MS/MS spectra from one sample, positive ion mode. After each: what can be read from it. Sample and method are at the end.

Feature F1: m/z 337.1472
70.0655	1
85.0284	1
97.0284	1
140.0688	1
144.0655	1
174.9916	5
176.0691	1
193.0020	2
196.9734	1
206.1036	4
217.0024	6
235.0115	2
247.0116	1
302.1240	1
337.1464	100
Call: Low-mass fragments fit 144.0655 C6H10NO3+, 85.0284 C4H5O2+, 70.0655 C4H8N+. No formula scored well. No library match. tR 0.4 min.

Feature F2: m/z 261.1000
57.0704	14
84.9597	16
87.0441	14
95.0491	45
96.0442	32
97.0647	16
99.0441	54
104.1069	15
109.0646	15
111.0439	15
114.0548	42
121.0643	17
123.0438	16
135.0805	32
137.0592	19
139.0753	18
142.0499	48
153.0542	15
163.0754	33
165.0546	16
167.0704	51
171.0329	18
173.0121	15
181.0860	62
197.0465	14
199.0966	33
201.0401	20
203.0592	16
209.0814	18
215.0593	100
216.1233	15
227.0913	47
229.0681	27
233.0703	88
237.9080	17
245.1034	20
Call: Mass differences fit C2H4 to 233.0703, C2H6O to 215.0593. Low-mass fragments fit 142.0499 C6H8NO3+, 114.0548 C5H8NO2+, 104.1069 C5H14NO+, 87.0441 C4H7O2+, 57.0704 C4H9+. Tentative formulas, best first: C10H18N2O4P+, score 0.19. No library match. tR 0.6 min.

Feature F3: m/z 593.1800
81.0337	2	C5H5O+
85.0285	3	C4H5O2+
87.0440	9	C4H7O2+
89.0599	18	C4H9O2+
95.0491	2	C6H7O+
123.0433	2	C7H7O2+
133.0857	9	C6H13O3+
137.0594	10	C8H9O2+
167.0703	3	C9H11O3+
181.0497	11	C9H9O4+
189.0522	33	C9H10NaO3+
205.0468	6	C9H10NaO4+
220.0349	3
234.0861	8	C11H15NaO4+•
235.0578	3	C10H12NaO5+
249.1117	6	C14H17O4+
250.0810	31	C11H15NaO5+•
251.0891	25	C11H16NaO5+
265.1047	6	C12H18NaO5+
267.1569	2	C13H24NaO4+
293.0987	3	C13H18NaO6+
295.1114	2
301.1041	8	C15H18NaO5+
307.1133	15
307.1516	7
308.1180	3
309.1292	11
309.1646	3	C24H21+
311.1439	3	C23H19O+
321.1301	2	C15H22NaO6+
323.1436	3	C24H19O+
345.1284	2	C17H22NaO6+
351.1781	2
365.0833	9	C15H18NaO9+
447.3445	2
593.1832	100	C26H34NaO14+ precursor
Call: Ion C26H34NaO14+, likely [M+Na]+ of C26H34O14; structure open. tR 2.0 min.
Possible structures for C26H34O14 [M+Na]+ (probability): COc1cc(C(=O)OCC2OC(Oc3c(OC)cc(CC(O)CO)cc3OC)C(O)C(O)C2O)cc(OC)c1O (in silico) 13%; not listed 87%

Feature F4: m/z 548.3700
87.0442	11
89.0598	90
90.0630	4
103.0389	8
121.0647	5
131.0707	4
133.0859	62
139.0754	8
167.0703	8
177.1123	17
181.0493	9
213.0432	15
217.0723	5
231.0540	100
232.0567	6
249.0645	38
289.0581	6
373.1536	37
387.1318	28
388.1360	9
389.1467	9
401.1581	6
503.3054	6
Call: Tentative composition C28H55NO7P+. tR 2.0 min.

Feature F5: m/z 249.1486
67.0546	20	C5H7+
81.0700	16	C6H9+
93.0699	14	C7H9+
97.1012	18	C7H13+
99.0441	27	C5H7O2+
107.0856	30	C8H11+
109.0648	23	C7H9O+
109.1013	18	C8H13+
110.1046	23
111.0804	12	C7H11O+
119.0856	16	C9H11+
121.0648	14	C8H9O+
123.0806	18
125.0962	25
131.0856	15	C10H11+
135.0802	18	C9H11O+
145.1012	20	C11H13+
147.0804	13	C10H11O+
149.0963	35	C10H13O+
161.0963	15	C11H13O+ (loss of C4H8O2)
163.1119	15	C11H15O+ (loss of C4H6O2)
171.1166	21	C13H15+ (loss of C2H6O3)
173.0962	18	C12H13O+ (loss of C3H8O2)
185.1326	12	C14H17+ (loss of CH2O2 + H2O)
189.1116	17
189.1272	44	C13H17O+ (loss of C2H4O2)
191.1066	30	C12H15O2+ (loss of C3H6O)
207.1376	13	C13H19O2+ (loss of C2H2O)
208.0856	30
213.1279	16	C15H17O+ (loss of 2 H2O)
217.0910	14
227.0591	18
230.1463	13
231.1376	47	C15H19O2+ (loss of H2O)
245.0695	51
249.1475	100	C15H21O3+ precursor
Call: The ion is C15H21O3+. tR 2.3 min.

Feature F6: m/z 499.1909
71.0494	3	C4H7O+
85.0649	2	C5H9O+
87.0442	6	C4H7O2+
89.0598	11	C4H9O2+
93.0698	3	C7H9+
95.0492	5	C6H7O+
95.0853	2	C7H11+
97.0647	3	C6H9O+
99.0441	7	C5H7O2+
107.0490	2	C7H7O+
107.0857	4	C8H11+
109.0648	6	C7H9O+
111.0804	2	C7H11O+
121.0646	3	C8H9O+
121.1008	3
123.0425	2	C5H8NaO2+
123.0809	4
125.0959	3
127.0752	3	C7H11O2+
133.0859	6	C6H13O3+
137.0596	7	C8H9O2+
139.0751	2	C8H11O2+
139.1113	3	C9H15O+
149.0959	3	C10H13O+
151.0390	2	C8H7O3+
151.0749	2	C9H11O2+
153.0909	3	C9H13O2+
163.1116	2	C11H15O+
165.0919	4	C10H13O2+
167.1066	2	C10H15O2+
181.0495	15	C9H9O4+
182.0525	3
183.1016	2	C10H15O3+
271.0961	3
273.1006	2
499.1927	100	C25H32NaO9+ precursor
Call: Tentative composition C25H32NaO9+. This ion alone may not settle the call. tR 2.4 min.

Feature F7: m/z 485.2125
71.0494	5	C4H7O+
81.0701	6	C6H9+
83.0492	4	C5H7O+
85.0647	5	C5H9O+
93.0698	6	C7H9+
95.0491	9	C6H7O+
95.0855	7	C7H11+
97.0648	5	C6H9O+
99.0441	15	C5H7O2+
107.0492	4	C7H7O+
107.0856	8	C8H11+
109.0648	9	C7H9O+
109.1013	4	C8H13+
111.0803	6	C7H11O+
119.0855	4	C9H11+
121.1012	5
123.0805	9
125.0595	4	C7H9O2+
125.0962	9
127.0753	7	C7H11O2+
133.1010	4	C10H13+
135.0804	6	C9H11O+
137.0964	5	C9H13O+
139.0753	5	C8H11O2+
141.0909	5	C8H13O2+
145.1010	4	C11H13+
149.0961	8	C10H13O+
153.0911	7	C9H13O2+
161.0962	4	C11H13O+
163.1119	4	C11H15O+
165.0909	9	C10H13O2+
167.1066	5	C10H15O2+
183.1018	9	C10H15O3+
209.1171	4	C12H17O3+
317.0845	6	C13H17O9+
485.2136	100	C22H33N2O10+ precursor
Call: Tentative composition C22H33N2O10+. This ion alone may not settle the call. tR 2.7 min.

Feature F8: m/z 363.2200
59.0496	22	C3H7O+
67.0546	18	C5H7+
69.0702	16	C5H9+
79.0544	16	C6H7+
81.0700	30	C6H9+
83.0856	18	C6H11+
85.0285	18	C4H5O2+
93.0699	27	C7H9+
95.0492	23	C6H7O+
95.0855	33	C7H11+
97.0648	35	C6H9O+
97.1012	18	C7H13+
99.0441	18	C5H7O2+
99.0804	17	C6H11O+
107.0855	29	C8H11+
109.0648	16	C7H9O+
109.1012	21	C8H13+
111.0804	43	C7H11O+
119.0855	16	C9H11+
121.1012	31
123.0805	16
125.0597	17	C7H9O2+
125.0961	36
133.1012	18	C10H13+
139.0753	28	C8H11O2+
139.1117	32	C9H15O+
151.1118	16	C10H15O+
155.1067	20	C9H15O2+
157.0861	100	C8H13O3+
167.0703	21	C9H11O3+
173.1172	18	C9H17O3+
193.1222	17	C12H17O2+
203.1274	22	C10H19O4+
293.2105	26	C18H29O3+ (loss of C3H2O2)
327.1811	26
363.2160	39	C21H31O5+ precursor
Call: Tentative composition C21H31O5+. tR 2.8 min.

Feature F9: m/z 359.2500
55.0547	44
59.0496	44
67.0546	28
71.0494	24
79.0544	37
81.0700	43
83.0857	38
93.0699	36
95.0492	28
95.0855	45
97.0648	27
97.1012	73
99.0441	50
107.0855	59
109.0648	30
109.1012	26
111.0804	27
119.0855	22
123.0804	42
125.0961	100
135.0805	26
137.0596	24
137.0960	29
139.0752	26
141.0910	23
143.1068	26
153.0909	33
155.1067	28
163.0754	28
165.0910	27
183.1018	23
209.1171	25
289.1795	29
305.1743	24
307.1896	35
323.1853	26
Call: Low-mass fragments fit 119.0855 C9H11+, 109.1012 C8H13+, 107.0855 C8H11+, 97.1012 C7H13+, 95.0855 C7H11+, 93.0699 C7H9+, 83.0857 C6H11+, 81.0700 C6H9+, 79.0544 C6H7+, 67.0546 C5H7+, 59.0496 C3H7O+, 55.0547 C4H7+. No formula scored well. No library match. tR 2.9 min.

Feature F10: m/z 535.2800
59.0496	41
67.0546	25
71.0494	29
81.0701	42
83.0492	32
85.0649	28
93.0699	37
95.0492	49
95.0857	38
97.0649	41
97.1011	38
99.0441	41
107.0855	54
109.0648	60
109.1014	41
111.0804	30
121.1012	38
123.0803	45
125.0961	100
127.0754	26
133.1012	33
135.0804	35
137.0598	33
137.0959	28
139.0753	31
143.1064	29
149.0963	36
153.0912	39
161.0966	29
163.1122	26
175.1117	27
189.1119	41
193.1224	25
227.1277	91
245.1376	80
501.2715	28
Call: Low-mass fragments fit 133.1012 C10H13+, 109.1014 C8H13+, 107.0855 C8H11+, 97.1011 C7H13+, 95.0857 C7H11+, 93.0699 C7H9+, 81.0701 C6H9+, 67.0546 C5H7+, 59.0496 C3H7O+. Tentative formulas, best first: C29H44O7P+, score 0.12. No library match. tR 2.9 min.

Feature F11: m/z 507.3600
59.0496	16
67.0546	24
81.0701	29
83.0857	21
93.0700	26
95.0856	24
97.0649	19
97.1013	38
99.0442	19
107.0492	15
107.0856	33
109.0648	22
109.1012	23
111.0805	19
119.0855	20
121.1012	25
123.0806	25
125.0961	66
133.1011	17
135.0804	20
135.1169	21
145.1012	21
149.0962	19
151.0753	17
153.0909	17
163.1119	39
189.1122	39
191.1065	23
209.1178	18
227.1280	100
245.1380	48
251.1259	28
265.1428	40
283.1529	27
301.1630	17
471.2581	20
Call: Low-mass fragments fit 145.1012 C11H13+, 135.1169 C10H15+, 133.1011 C10H13+, 119.0855 C9H11+, 109.1012 C8H13+, 107.0856 C8H11+, 97.1013 C7H13+, 95.0856 C7H11+, 93.0700 C7H9+, 83.0857 C6H11+, 81.0701 C6H9+, 67.0546 C5H7+, 59.0496 C3H7O+. No formula scored well. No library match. tR 3.0 min.

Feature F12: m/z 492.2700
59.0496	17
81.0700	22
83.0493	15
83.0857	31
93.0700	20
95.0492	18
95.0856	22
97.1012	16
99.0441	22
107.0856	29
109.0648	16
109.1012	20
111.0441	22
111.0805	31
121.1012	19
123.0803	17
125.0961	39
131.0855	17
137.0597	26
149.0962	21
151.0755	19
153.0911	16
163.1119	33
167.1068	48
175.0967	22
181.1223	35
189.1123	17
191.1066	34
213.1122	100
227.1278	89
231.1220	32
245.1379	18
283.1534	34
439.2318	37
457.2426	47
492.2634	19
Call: Low-mass fragments fit 131.0855 C10H11+, 109.1012 C8H13+, 107.0856 C8H11+, 97.1012 C7H13+, 95.0856 C7H11+, 93.0700 C7H9+, 83.0857 C6H11+, 81.0700 C6H9+, 59.0496 C3H7O+. Tentative formulas, best first: C25H38N3O7+, score 0.09. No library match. tR 3.0 min.

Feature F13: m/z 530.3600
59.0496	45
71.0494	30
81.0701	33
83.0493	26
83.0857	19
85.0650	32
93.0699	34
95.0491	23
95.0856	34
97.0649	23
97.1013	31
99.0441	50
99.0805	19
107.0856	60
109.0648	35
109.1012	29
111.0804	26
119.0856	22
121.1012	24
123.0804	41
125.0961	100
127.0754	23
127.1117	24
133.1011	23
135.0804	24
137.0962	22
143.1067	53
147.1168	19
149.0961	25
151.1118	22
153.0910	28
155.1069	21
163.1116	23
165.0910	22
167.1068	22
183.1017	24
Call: Low-mass fragments fit 147.1168 C11H15+, 133.1011 C10H13+, 119.0856 C9H11+, 109.1012 C8H13+, 107.0856 C8H11+, 97.1013 C7H13+, 95.0856 C7H11+, 93.0699 C7H9+, 83.0857 C6H11+, 81.0701 C6H9+, 59.0496 C3H7O+. Tentative formulas, best first: C28H53NO6P+, score 0.45. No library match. tR 3.3 min.

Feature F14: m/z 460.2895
59.0496	48	C3H7O+
67.0546	26	C5H7+
71.0494	50	C4H7O+
81.0700	71	C6H9+
83.0493	30	C5H7O+
83.0857	28	C6H11+
85.0285	35	C4H5O2+
85.0649	27	C5H9O+
93.0699	42	C7H9+
95.0492	32	C6H7O+
95.0855	50	C7H11+
97.0648	33	C6H9O+
97.1012	43	C7H13+
99.0441	65	C5H7O2+
99.0805	29	C6H11O+
107.0855	59	C8H11+
109.0648	26	C7H9O+
109.1012	40	C8H13+
111.0804	31	C7H11O+
121.1011	29
123.0803	38
125.0961	100
133.1012	28	C10H13+
135.0805	26	C9H11O+
135.1168	40	C10H15+
149.0598	79	C9H9O2+
149.0961	30	C10H13O+
150.0631	49
153.1273	27	C10H17O+
163.1118	31	C11H15O+
167.1066	29	C10H15O2+
189.1120	43	C9H17O4+
209.1170	39	C12H17O3+
227.1277	81	C12H19O4+
255.1585	41	C14H23O4+
425.2534	59	C23H37O7+ (loss of H2O + NH3)
Call: Ion C23H42NO8+, likely [M+NH4]+ of C23H38O8; structure open. tR 3.4 min.

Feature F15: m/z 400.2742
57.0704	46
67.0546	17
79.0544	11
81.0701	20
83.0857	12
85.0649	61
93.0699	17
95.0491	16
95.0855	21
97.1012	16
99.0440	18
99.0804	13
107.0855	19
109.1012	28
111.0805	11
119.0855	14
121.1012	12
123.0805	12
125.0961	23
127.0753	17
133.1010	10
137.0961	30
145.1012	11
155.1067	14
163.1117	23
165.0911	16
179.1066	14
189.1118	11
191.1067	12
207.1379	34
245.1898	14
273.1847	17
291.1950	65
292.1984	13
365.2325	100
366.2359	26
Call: Low-mass fragments fit 145.1012 C11H13+, 133.1010 C10H13+, 119.0855 C9H11+, 109.1012 C8H13+, 107.0855 C8H11+, 97.1012 C7H13+, 95.0855 C7H11+, 93.0699 C7H9+, 83.0857 C6H11+, 81.0701 C6H9+, 79.0544 C6H7+, 67.0546 C5H7+, 57.0704 C4H9+. No formula scored well. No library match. tR 3.5 min.

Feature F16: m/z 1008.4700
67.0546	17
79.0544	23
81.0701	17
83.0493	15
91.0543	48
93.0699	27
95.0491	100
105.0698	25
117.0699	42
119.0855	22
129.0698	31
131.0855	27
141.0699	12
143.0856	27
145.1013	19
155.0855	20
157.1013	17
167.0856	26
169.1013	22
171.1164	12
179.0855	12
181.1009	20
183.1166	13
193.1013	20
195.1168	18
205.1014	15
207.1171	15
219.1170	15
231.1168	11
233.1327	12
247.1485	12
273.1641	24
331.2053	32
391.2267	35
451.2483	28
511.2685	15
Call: Low-mass fragments fit 169.1013 C13H13+, 157.1013 C12H13+, 155.0855 C12H11+, 145.1013 C11H13+, 143.0856 C11H11+, 141.0699 C11H9+, 131.0855 C10H11+, 129.0698 C10H9+, 119.0855 C9H11+, 117.0699 C9H9+, 105.0698 C8H9+, 93.0699 C7H9+, 91.0543 C7H7+, 81.0701 C6H9+, 79.0544 C6H7+, 67.0546 C5H7+. No formula scored well. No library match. tR 3.8 min.

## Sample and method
Organism or sample type: Homo sapiens
Instrument: Q Exactive
Study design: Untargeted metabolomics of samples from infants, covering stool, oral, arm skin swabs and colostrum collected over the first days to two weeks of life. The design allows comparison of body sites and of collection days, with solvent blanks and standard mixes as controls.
Extract: ethanol-water (9:1)
Method: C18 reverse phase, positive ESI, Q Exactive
Material: arm skin swab
Time: day 4
Keywords: SEED, untargeted metabolomics, fecal
MassIVE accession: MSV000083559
